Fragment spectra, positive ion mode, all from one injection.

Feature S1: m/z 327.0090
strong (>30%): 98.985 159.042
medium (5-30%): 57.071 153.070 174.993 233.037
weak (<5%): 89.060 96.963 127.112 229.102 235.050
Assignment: Tentative composition C9H19Cl3O4P+. The spectrum may be mixed. Retention time: 1125 s. Collision energy 27.5.

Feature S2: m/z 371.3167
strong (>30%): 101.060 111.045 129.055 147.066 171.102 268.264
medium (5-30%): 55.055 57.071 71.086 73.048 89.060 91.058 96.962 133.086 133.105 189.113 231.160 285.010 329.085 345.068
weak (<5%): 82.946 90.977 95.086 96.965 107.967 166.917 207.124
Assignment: Tentatively Di(2-ethylhexyl) adipate, CCCCC(CC)COC(=O)CCCCC(=O)OCC(CC)CCCC (C22H42O4, [M+H]+). (p = 0.68). Retention time: 1119 s. Collision energy 27.5.
Assigned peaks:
m/z 55.055 C4H7+
m/z 57.071 C4H9+
m/z 71.086 C5H11+
m/z 101.060 C5H9O2+
m/z 111.045 C6H7O2+
m/z 129.055 C6H9O3+
m/z 147.066 C6H11O4+
m/z 171.102 C9H15O3+
m/z 189.113 C9H17O4+
m/z 231.160 C12H23O4+
Structure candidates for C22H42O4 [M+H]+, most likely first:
Di(2-ethylhexyl) adipate, CCCCC(CC)COC(=O)CCCCC(=O)OCC(CC)CCCC, p=0.68
Dioctyl adipate, CCCCCCCCOC(=O)CCCCC(=O)OCCCCCCCC, p=0.08
other, p=0.24

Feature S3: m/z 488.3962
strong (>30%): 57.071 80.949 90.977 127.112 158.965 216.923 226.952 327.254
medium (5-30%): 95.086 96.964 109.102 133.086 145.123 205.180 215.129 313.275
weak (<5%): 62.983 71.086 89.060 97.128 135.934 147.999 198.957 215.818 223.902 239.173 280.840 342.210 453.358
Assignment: Tentative composition C27H54NO6+. The spectrum may be mixed. Retention time: 1120 s. Collision energy 27.5.

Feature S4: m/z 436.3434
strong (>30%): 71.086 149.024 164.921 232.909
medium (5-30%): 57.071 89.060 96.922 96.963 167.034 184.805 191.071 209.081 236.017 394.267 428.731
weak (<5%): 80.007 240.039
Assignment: Tentatively Diisononyl phthalate, CC(C)CCCCCCOC(=O)c1ccccc1C(=O)OCCCCCCC(C)C or a related isomer (C26H42O4, [M+NH4]+). (p = 0.67). Retention time: 1119 s. Collision energy 27.5.
Assigned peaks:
m/z 57.071 C4H9+
m/z 71.086 C5H11+
m/z 149.024 C8H5O3+
m/z 167.034 C8H7O4+
m/z 191.071 C11H11O3+
m/z 209.081 C11H13O4+
Structure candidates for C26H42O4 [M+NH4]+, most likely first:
Diisononyl phthalate, CC(C)CCCCCCOC(=O)c1ccccc1C(=O)OCCCCCCC(C)C, p=0.27
3-O-pentadecyl 1-O-propyl benzene-1,3-dicarboxylate, CCCCCCCCCCCCCCCOC(=O)c1cccc(C(=O)OCCC)c1, p=0.03
Dinonyl phthalate, CCCCCCCCCOC(=O)c1ccccc1C(=O)OCCCCCCCCC, p=0.03
Octyl decyl phthalate, CCCCCCCCCCOC(=O)c1ccccc1C(=O)OCCCCCCCC, p=0.03
other, p=0.64

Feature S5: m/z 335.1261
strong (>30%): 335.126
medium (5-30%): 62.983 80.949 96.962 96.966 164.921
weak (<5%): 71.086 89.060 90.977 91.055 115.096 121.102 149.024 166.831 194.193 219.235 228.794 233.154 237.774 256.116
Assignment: The ion is C19H20NaO4+. Another ion of the same compound would help confirm this. Retention time: 1122 s. Collision energy 27.5.

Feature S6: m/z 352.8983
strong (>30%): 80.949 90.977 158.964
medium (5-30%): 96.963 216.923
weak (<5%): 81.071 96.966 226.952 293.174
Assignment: Reads as inorganic or metal-containing ion. (p = 0.80). Retention time: 1123 s. Collision energy 27.5.

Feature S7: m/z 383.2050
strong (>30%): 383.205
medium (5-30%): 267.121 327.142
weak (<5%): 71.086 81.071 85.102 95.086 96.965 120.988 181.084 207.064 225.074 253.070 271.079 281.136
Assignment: Likely Tributyl citrate, CCCCOC(=O)CC(O)(CC(=O)OCCCC)C(=O)OCCCC (C18H32O7, [M+Na]+). (p = 0.89). Retention time: 1124 s. Collision energy 27.5.
Assigned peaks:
m/z 95.086 C7H11+
m/z 207.064 C9H12NaO4+
m/z 225.074 C9H14NaO5+
m/z 253.070 C10H14NaO6+
m/z 267.121 C12H20NaO5+
m/z 281.136 C13H22NaO5+
m/z 327.142 C14H24NaO7+
m/z 383.205 precursor
Structure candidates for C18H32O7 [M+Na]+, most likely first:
Tributyl citrate, CCCCOC(=O)CC(O)(CC(=O)OCCCC)C(=O)OCCCC, p=0.89
tris(2-methylpropyl) 2-hydroxypropane-1,2,3-tricarboxylate, CC(C)COC(=O)CC(O)(CC(=O)OCC(C)C)C(=O)OCC(C)C, p=0.06
other, p=0.05

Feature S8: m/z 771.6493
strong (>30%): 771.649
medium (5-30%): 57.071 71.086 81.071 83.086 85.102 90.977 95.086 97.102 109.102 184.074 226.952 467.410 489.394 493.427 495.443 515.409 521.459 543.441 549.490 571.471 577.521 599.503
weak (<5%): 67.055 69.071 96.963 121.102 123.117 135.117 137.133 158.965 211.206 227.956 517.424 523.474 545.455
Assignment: Low-mass fragments fit 137.133 C10H17+, 135.117 C10H15+, 123.117 C9H15+, 121.102 C9H13+, 109.102 C8H13+, 97.102 C7H13+, 95.086 C7H11+, 83.086 C6H11+, 81.071 C6H9+. Formula: undetermined. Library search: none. Retention time: 1122 s. Collision energy 27.5.

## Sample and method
Organism: Homo sapiens
Acquired on: Thermo Q Exactive Orbitrap
Clinical group: healthy
Extract: acetonitrile phase (polar lipids)
Material: adipose tissue
Sample: chromatography: Reversed phase; Thermo Accucore C18 (150 x 2.1mm,2.6um); sample source: Abdominal WAT; extraction phase: ACN
Study: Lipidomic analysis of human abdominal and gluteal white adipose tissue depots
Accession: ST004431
